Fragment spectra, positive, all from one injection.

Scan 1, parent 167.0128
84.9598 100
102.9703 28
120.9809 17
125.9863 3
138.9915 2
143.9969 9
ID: Reads as inorganic or metal-containing ion. Confidence 0.80. It comes off at 32 s.

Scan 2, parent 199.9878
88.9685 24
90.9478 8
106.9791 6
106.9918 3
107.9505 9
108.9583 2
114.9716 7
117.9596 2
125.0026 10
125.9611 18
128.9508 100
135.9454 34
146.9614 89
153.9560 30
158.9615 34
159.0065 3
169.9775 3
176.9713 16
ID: Reads as inorganic or metal-containing ion. Confidence 0.80. It comes off at 32 s.

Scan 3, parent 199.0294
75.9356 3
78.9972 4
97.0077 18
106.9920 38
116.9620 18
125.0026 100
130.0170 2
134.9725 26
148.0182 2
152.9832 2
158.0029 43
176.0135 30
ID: Likely calcium adduct ion: CaC8H7N4+. A better scan would help confirm this. Confidence 0.70. It comes off at 34 s.

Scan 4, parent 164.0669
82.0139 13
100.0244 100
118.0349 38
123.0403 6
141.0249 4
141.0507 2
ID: Likely magnesium adduct ion: MgC6H10N3O+. Confidence 0.56. It comes off at 34 s.

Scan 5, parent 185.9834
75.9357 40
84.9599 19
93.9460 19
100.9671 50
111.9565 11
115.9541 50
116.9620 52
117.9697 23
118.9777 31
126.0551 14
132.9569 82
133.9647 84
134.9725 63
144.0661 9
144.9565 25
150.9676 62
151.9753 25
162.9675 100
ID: Reads as inorganic or metal-containing ion. Confidence 0.80. It comes off at 36 s.

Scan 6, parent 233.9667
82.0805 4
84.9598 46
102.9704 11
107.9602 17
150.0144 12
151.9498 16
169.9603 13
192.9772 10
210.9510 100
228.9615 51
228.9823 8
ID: Reads as inorganic or metal-containing ion. Confidence 0.80. It comes off at 36 s.

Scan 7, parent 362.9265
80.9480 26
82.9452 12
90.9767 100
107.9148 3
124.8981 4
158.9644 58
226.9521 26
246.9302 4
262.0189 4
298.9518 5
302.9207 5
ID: Reads as inorganic or metal-containing ion. Confidence 0.80. It comes off at 37 s.

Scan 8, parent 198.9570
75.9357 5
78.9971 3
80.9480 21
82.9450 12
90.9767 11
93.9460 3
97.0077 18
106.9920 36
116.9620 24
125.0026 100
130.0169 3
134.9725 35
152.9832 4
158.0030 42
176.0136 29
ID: Reads as inorganic or metal-containing ion. A better scan would help confirm this. Confidence 0.78. It comes off at 38 s.

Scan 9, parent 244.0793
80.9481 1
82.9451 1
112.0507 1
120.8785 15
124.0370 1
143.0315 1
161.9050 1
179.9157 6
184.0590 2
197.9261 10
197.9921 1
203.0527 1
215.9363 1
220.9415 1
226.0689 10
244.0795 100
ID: Tentative composition C8H15NNaO6+. Another ion of the same compound would help confirm this. It comes off at 39 s.

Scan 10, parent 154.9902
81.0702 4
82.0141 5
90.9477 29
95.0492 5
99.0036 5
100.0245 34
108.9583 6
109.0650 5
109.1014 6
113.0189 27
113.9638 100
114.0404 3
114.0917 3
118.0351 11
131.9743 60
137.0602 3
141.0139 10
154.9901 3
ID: Likely iron adduct ion: FeC4H7N2O+. Confidence 0.89. It comes off at 42 s.

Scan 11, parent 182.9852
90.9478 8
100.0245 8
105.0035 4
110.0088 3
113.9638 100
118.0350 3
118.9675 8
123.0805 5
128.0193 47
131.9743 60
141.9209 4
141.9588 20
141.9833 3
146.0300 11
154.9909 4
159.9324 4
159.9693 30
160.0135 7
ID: Reads as inorganic or metal-containing ion. A better scan would help confirm this. Confidence 0.78. It comes off at 42 s.

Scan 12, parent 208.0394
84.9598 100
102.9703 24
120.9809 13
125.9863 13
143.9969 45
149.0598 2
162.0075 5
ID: Likely calcium adduct ion: CaC7H10N3O2+. Confidence 0.80. It comes off at 43 s.

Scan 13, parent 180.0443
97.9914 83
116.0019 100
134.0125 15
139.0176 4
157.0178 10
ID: Likely calcium adduct ion: CaC6H10N3O+. Confidence 0.90. It comes off at 45 s.

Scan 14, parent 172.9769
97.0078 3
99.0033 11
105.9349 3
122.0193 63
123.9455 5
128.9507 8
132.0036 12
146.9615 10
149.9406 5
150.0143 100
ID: Reads as inorganic or metal-containing ion. Confidence 0.80. It comes off at 46 s.

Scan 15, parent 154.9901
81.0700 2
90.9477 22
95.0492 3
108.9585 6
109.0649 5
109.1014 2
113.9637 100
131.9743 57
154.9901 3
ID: Likely iron adduct ion: FeC4H7N2O+. Confidence 0.92. It comes off at 69 s.

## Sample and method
Instrument: Q Exactive
Method: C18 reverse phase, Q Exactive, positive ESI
Run type: blank
Dataset: Lab ETNP 2017 and 2018
Keywords: DOM, marine metabolomes
